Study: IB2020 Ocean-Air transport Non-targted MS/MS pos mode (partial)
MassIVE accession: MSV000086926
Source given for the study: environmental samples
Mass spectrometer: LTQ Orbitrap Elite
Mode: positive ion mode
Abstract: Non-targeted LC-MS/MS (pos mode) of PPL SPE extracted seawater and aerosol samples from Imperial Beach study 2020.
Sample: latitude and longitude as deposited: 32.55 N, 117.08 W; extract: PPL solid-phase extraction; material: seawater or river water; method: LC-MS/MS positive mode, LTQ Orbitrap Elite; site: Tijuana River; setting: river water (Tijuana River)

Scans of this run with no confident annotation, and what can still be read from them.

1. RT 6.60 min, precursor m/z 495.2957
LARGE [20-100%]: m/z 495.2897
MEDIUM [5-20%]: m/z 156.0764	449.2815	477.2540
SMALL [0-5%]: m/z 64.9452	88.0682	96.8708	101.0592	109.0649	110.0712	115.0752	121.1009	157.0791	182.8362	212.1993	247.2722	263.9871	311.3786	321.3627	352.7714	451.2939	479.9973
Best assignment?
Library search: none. Formula: undetermined. Fragments with one fitting formula: 156.0764 C6H10N3O2+, 121.1009 C9H13+, 115.0752 C6H11O2+, 110.0712 C5H8N3+, 101.0592 C5H9O2+.

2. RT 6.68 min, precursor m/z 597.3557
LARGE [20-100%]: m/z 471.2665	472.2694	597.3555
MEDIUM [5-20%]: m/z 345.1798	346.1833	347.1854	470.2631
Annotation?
Ion C33H47N4O6+, likely [M+H]+ of C33H46N4O6; structure open. What was isolated is the M+2 isotope of that ion.

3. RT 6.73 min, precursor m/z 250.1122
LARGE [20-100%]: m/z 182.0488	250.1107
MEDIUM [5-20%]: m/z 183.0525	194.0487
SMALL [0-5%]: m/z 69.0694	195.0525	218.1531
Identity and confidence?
Tentatively N-(3-methylbut-2-enyl)-2-methylsulfanyl-7H-purin-6-amine, CSc1nc(NCC=C(C)C)c2[nH]cnc2n1 (C11H15N5S, [M+H]+).
Peak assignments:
- m/z 182.0488 C6H8N5S+ loss of C5H8
- m/z 194.0487 C7H8N5S+ loss of C4H8
- m/z 250.1107 C11H16N5S+ precursor
Candidates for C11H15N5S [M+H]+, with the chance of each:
- N-(3-methylbut-2-enyl)-2-methylsulfanyl-7H-purin-6-amine, CSc1nc(NCC=C(C)C)c2[nH]cnc2n1 (61%)
- none of these (39%)

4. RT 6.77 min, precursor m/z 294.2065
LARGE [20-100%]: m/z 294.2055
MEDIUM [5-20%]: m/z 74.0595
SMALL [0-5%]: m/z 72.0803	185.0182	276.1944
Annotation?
Ion C17H28NO3+, likely [M+H]+ of C17H27NO3; structure open.
Peak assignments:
- m/z 72.0803 C4H10N+
- m/z 74.0595 C3H8NO+
- m/z 276.1944 C17H26NO2+ loss of H2O
- m/z 294.2055 C17H28NO3+ precursor

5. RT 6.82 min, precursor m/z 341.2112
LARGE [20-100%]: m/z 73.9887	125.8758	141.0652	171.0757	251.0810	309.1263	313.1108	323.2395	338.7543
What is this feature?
Ion formula C22H29O3+; adduct and structure open. A better scan would help confirm this.

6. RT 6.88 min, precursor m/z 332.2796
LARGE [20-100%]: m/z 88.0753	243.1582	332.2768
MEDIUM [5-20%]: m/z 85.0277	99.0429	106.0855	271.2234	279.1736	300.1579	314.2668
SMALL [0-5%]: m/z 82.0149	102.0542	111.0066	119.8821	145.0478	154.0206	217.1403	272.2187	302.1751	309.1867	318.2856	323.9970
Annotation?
Ion formula C18H38NO4+; adduct and structure open. A better scan would help confirm this.

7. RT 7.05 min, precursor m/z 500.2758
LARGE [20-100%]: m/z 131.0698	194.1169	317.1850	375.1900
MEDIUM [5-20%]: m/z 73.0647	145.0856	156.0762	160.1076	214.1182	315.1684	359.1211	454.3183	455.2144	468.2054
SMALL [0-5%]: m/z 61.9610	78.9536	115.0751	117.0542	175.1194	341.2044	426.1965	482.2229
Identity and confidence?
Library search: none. Formula candidates: C27H38N3O6+, score 0.34. Fragments with one fitting formula: 160.1076 C6H14N3O2+, 156.0762 C6H10N3O2+, 145.0856 C7H13O3+, 131.0698 C6H11O3+, 73.0647 C4H9O+.

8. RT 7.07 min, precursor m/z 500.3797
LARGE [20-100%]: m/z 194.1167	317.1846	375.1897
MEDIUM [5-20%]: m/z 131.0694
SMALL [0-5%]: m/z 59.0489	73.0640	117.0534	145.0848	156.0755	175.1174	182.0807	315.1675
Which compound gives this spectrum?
Ion formula C24H54NO9+; adduct and structure open. Class: Organooxygen compounds. A better scan would help confirm this.
Peak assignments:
- m/z 131.0694 C6H11O3+
- m/z 182.0807 C9H12NO3+
- m/z 194.1167 C11H16NO2+

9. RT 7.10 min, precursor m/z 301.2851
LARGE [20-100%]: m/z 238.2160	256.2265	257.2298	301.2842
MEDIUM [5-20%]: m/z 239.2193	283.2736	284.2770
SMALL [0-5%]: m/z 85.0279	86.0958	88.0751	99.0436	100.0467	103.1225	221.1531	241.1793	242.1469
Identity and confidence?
Ion C17H37N2O2+, likely [M+H]+ of C17H36N2O2; structure open.
Peak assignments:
- m/z 88.0751 C4H10NO+
- m/z 99.0436 C5H7O2+
- m/z 103.1225 C5H15N2+
- m/z 238.2160 C15H28NO+ loss of C2H9NO
- m/z 256.2265 C15H30NO2+ loss of C2H7N
- m/z 283.2736 C17H35N2O+ loss of H2O
- m/z 301.2842 C17H37N2O2+ precursor

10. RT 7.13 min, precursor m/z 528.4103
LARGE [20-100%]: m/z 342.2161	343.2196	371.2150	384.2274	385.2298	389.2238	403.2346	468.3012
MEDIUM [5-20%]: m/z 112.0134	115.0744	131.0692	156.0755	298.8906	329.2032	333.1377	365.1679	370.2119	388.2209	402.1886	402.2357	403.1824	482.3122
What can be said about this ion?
Ion C26H58NO9+, likely [M+NH4]+ of C26H54O9; structure open.

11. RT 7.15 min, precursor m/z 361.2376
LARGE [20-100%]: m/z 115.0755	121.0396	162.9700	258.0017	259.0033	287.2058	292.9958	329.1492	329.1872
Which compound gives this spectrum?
Ion formula C22H33O4+; adduct and structure open. A better scan would help confirm this.

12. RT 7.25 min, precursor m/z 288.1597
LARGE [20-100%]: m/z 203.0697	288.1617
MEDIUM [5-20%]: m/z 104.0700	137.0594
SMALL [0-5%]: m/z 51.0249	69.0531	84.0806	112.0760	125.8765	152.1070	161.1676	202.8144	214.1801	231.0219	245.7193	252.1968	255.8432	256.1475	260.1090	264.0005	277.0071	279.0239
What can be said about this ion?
Tentatively Feruperin, COc1cc(C=CC=CC(=O)N2CCCCC2)ccc1O (C17H21NO3, [M+H]+). Class: Phenols. A better scan would help confirm this.
Peak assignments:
- m/z 84.0806 C5H10N+
- m/z 104.0700 C4H10NO2+
- m/z 112.0760 C6H10NO+
- m/z 137.0594 C8H9O2+
- m/z 152.1070 C9H14NO+
- m/z 203.0697 C12H11O3+ loss of C5H11N
- m/z 288.1617 C17H22NO3+ precursor
Candidates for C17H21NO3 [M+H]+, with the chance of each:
- Feruperin, COc1cc(C=CC=CC(=O)N2CCCCC2)ccc1O (59%)
- COc1ccc(C=CC=CC(=O)N2CCCCC2)cc1O (in silico) (3%)
- none of these (38%)

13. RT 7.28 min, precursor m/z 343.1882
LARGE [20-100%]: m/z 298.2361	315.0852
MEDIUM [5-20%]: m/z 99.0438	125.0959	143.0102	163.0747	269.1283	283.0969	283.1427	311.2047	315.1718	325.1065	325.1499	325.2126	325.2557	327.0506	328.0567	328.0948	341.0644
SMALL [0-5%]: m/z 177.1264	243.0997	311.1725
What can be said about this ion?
Ion formula probably C14H32O7P+. A better scan would help confirm this.

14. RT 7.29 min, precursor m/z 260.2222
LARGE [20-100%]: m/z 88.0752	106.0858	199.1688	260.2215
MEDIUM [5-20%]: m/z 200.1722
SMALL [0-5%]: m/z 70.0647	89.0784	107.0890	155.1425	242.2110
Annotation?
[M+H]+ of C14H29NO3, probably N,N-bis(2-hydroxyethyl)decanamide, CCCCCCCCCC(=O)N(CCO)CCO. Class: Fatty Acyls.
Peak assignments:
- m/z 70.0647 C4H8N+
- m/z 88.0752 C4H10NO+
- m/z 106.0858 C4H12NO2+ (*N(CCO)CCO)
- m/z 199.1688 C12H23O2+ loss of C2H7NO
- m/z 242.2110 C14H28NO2+ loss of H2O
- m/z 260.2215 C14H30NO3+ precursor
Candidates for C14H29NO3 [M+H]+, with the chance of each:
- N,N-bis(2-hydroxyethyl)decanamide, CCCCCCCCCC(=O)N(CCO)CCO (77%)
- none of these (23%)

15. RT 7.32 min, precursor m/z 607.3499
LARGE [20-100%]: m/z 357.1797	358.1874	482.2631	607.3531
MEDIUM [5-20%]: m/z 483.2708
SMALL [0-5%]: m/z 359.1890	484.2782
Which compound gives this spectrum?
Ion formula probably C34H47N4O6+.
Peak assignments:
- m/z 357.1797 C20H25N2O4+
- m/z 358.1874 C20H26N2O4+•
- m/z 482.2631 C27H36N3O5+
- m/z 607.3531 C34H47N4O6+ precursor
Candidates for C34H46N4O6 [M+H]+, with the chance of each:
- CCC1=C(C)C(Cc2[nH]c(C=C3N=C(CC4NC(=O)C(C)C4CC)C(C)=C3CCC(=O)O)c(CCC(=O)OC)c2C)NC1=O (in silico) (14%)
- CCC1=C(C)C(Cc2[nH]c(C=C3N=C(CC4NC(=O)C(C)C4CC)C(C)=C3CCC(=O)OC)c(CCC(=O)O)c2C)NC1=O (in silico) (3%)
- none of these (83%)

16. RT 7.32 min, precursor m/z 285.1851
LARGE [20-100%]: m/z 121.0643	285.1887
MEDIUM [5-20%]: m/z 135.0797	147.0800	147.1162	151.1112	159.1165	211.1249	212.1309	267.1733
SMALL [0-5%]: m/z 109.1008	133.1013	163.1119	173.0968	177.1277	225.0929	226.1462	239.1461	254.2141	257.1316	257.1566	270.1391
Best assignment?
[M+H]+ of C19H24O2, probably Androsta-1,4-Dien-3,17-Dione, CC12C=CC(=O)C=C1CCC1C2CCC2(C)C(=O)CCC12. Class: Steroids and steroid derivatives.
Peak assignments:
- m/z 121.0643 C8H9O+
- m/z 133.1013 C10H13+
- m/z 135.0797 C9H11O+
- m/z 147.0800 C10H11O+
- m/z 147.1162 C11H15+
- m/z 151.1112 C10H15O+
- m/z 159.1165 C12H15+
- m/z 267.1733 C19H23O+ loss of H2O
Candidates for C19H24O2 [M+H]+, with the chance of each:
- Androsta-1,4-Dien-3,17-Dione, CC12C=CC(=O)C=C1CCC1C2CCC2(C)C(=O)CCC12 (73%)
- CC12CCC3C(CCC4=CC(=O)C=CC43C)C1CC(=O)C2 (10%)
- none of these (17%)

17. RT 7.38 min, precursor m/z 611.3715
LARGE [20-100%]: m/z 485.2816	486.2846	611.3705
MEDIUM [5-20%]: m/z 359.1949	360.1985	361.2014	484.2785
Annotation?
Ion formula probably C34H49N4O6+. What was isolated is the M+2 isotope of that ion.

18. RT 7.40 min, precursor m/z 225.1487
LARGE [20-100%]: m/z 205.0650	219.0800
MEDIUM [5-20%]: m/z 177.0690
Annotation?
Ion formula C13H21O3+; adduct and structure open. A better scan would help confirm this.

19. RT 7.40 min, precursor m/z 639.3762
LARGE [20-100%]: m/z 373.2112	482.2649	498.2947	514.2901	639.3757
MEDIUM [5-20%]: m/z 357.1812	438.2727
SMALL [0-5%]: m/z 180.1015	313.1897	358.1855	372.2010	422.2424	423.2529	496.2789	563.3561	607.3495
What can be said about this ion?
Ion C35H51N4O7+, likely [M+H]+ of C35H50N4O7; structure open. A better scan would help confirm this.
Peak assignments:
- m/z 373.2112 C21H29N2O4+
- m/z 438.2727 C26H36N3O3+
- m/z 482.2649 C29H38O6+•
- m/z 498.2947 C28H40N3O5+
- m/z 514.2901 C28H40N3O6+
- m/z 563.3561 C33H47N4O4+ loss of C2H4O3
- m/z 639.3757 C35H51N4O7+ precursor

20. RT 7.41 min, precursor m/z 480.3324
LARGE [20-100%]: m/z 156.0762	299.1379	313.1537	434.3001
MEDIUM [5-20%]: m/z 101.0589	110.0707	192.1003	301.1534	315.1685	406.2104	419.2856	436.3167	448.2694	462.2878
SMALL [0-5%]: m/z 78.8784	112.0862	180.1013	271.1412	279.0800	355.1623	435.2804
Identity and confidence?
Ion formula C27H46NO6+; adduct and structure open. A better scan would help confirm this.

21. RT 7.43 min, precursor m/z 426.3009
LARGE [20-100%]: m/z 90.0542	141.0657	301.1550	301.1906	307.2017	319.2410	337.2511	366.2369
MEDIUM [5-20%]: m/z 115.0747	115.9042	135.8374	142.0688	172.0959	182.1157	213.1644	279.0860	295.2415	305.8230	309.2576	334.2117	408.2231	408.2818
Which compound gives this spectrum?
Ion formula probably C27H40NO3+.

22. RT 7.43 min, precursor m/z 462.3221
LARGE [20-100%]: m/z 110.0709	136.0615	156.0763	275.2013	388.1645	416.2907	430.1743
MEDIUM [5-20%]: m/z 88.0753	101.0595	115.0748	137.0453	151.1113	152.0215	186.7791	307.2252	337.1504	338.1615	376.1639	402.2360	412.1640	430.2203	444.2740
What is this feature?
Ion formula probably C27H44NO5+. A better scan would help confirm this.
